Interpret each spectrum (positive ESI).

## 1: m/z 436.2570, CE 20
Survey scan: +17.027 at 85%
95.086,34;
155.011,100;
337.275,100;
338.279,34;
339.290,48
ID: A weak lead: LPA 18:2, C21H39O7P, [M+H]+. What was isolated is the M+1 isotope of that ion. Estimated probability 0.69. RT 6.8 min.

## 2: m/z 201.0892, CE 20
84.045,64 = C4H6NO+;
88.039,51 = C3H6NO2+;
125.023,100 = C6H5O3+ (C2H8N2O lost)
ID: Ion C8H13N2O4+, likely [M+H]+ of C8H12N2O4; structure open. This scan alone may not settle the call. Estimated probability 0.71. RT 6.8 min.

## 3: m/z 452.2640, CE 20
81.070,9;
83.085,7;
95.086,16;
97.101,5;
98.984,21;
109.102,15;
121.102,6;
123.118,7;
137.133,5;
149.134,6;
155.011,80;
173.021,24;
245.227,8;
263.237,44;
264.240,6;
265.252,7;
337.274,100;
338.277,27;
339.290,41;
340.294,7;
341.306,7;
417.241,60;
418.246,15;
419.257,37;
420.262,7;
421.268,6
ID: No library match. No formula scored well. Low-mass fragments fit 149.134 C11H17+, 123.118 C9H15+, 109.102 C8H13+, 97.101 C7H13+, 83.085 C6H11+. RT 6.8 min.

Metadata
Organism or sample type: Homo sapiens
MS platform: Bruker Impact II QqTOF
Study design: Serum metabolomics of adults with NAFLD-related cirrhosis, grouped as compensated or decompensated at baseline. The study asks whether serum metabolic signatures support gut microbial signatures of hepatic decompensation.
Material: serum
Method: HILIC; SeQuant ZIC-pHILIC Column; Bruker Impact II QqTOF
Clinical group: compensated NAFLD-related cirrhosis
This injection: chromatography: HILIC; SeQuant ZIC-pHILIC Column
Dataset: Cirrhosis-related metabolomics study
Repository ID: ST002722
